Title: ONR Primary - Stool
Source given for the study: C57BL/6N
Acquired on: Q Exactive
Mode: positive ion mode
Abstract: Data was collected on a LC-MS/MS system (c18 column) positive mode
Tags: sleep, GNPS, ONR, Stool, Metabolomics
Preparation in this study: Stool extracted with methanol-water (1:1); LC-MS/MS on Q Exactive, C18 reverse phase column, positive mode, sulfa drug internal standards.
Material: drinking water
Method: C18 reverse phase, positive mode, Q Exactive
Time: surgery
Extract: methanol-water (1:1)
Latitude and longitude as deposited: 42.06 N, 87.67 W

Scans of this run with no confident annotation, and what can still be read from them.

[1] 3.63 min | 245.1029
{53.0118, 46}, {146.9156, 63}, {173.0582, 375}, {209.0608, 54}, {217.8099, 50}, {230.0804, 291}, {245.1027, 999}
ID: Formula candidates: C12H13N4O2+ 0.66. Top candidate: [M+H]+ of C12H12N4O2.

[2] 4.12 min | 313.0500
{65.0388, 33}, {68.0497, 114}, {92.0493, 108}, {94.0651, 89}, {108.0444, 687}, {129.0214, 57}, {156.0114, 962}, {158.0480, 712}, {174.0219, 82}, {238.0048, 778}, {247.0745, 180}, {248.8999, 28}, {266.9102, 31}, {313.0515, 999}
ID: Peaks explained: 158.0480 C6H9ClN3+, 156.0114 C6H6NO2S+, 108.0444 C6H6NO+. [M+H]+ of C12H13ClN4O2S; probably Sulfaclomide, Cc1nc(C)c(Cl)c(NS(=O)(=O)c2ccc(N)cc2)n1 or a near isomer. Confidence 0.73.
Ranked candidates for C12H13ClN4O2S [M+H]+: 0.36 Sulfaclomide, Cc1nc(C)c(Cl)c(NS(=O)(=O)c2ccc(N)cc2)n1; 0.05 Cc1nc(NS(=O)(=O)c2ccc(N)cc2)nc(C)c1Cl; 0.59 not listed

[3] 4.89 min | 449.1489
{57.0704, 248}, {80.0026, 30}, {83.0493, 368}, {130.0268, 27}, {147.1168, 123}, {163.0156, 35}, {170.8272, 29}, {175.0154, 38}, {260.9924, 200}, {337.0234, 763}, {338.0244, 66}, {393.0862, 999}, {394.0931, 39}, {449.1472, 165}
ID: Neutral losses: C4H8 to 393.0862. Assigned ions: 393.0862 C15H23O8P2+, 337.0234 C11H15O8P2+. Tentatively CC(C)(C)c1ccc(OP2(=O)OCC3(COP(=O)(O)OC3)CO2)c(C(C)(C)C)c1 (C19H30O8P2, [M+H]+). Confidence 0.54.
Ranked candidates for C19H30O8P2 [M+H]+: 0.54 CC(C)(C)c1ccc(OP2(=O)OCC3(COP(=O)(O)OC3)CO2)c(C(C)(C)C)c1; 0.46 not listed

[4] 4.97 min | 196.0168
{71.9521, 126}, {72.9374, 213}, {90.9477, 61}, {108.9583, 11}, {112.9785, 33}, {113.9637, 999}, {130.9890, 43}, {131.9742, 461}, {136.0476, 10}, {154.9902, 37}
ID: Reads as inorganic or metal-containing ion. Confidence 0.80.

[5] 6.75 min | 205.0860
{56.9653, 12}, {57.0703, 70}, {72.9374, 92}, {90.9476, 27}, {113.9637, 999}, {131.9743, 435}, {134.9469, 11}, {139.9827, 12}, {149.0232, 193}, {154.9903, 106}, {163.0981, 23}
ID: Neutral losses: C4H8 to 149.0232. Composition C12H13O3+; not identified further. A better scan would help confirm this. Much of the strong signal is not assigned to this ion.

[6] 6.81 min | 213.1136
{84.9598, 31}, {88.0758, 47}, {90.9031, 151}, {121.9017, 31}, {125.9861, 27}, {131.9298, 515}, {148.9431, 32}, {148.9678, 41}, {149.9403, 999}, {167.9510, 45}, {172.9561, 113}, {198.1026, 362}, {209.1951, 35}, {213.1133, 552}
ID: Reads as inorganic or metal-containing ion. Confidence 0.80.

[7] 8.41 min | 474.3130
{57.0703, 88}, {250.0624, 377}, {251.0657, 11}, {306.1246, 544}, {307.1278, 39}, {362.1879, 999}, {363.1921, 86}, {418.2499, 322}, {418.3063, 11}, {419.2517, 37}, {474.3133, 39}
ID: Neutral losses: C4H8 to 418.2499. Assigned ions: 362.1879 C20H29NO3P+, 306.1246 C16H21NO3P+, 250.0624 C12H13NO3P+. Ion formula probably C28H45NO3P+. Likely class: Benzene and substituted derivatives. Confidence 0.72.
Ranked candidates for C28H44NO3P [M+H]+: 0.18 CC(C)(C)c1ccc(OP(N)(=O)Oc2ccc(C(C)(C)C)cc2C(C)(C)C)c(C(C)(C)C)c1 (in silico); 0.82 not listed

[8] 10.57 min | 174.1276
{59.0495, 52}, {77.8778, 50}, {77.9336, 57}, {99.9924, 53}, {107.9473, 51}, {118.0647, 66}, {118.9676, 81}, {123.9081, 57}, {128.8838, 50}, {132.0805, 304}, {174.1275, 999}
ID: Neutral losses: C3H6 to 132.0805, C4H8 to 118.0647. Assigned ions: 132.0805 C9H10N+, 118.0647 C8H8N+. Likely formula C12H15N ([M+H]+, ion C12H16N+).

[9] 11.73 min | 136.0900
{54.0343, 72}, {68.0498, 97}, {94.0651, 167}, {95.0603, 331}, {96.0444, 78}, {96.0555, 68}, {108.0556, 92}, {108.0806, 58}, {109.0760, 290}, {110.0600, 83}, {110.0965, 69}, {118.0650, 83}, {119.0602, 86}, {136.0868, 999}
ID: Unknown.

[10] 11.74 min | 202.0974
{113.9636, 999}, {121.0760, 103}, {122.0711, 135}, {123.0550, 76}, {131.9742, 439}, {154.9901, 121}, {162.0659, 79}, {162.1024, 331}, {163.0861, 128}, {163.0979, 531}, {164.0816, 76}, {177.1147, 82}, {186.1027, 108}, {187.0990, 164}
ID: Unknown.

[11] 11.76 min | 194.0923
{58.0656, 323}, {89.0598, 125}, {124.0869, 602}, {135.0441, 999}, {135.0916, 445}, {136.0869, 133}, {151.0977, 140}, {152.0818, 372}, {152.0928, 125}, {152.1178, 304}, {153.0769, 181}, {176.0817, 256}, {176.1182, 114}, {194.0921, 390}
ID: Neutral losses: H2O to 176.0817, C2H2O to 152.0818. Ion formula probably C9H12N3O2+. Confidence 0.77.

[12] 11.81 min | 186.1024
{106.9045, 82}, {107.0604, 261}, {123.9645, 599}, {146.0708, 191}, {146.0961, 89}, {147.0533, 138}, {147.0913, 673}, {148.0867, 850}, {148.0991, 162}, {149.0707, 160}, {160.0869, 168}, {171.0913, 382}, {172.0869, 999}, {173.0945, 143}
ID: Ion formula probably C11H12N3+. Another ion of the same compound would help confirm this. Confidence 0.87.

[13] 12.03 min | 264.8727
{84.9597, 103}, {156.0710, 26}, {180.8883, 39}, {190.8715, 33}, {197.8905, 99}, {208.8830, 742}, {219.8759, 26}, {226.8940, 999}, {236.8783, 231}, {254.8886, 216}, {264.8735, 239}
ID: Reads as inorganic or metal-containing ion. Confidence 0.80.

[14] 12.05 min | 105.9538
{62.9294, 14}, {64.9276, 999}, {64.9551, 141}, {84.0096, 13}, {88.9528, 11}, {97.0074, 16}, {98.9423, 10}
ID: Reads as inorganic or metal-containing ion. Confidence 0.80.
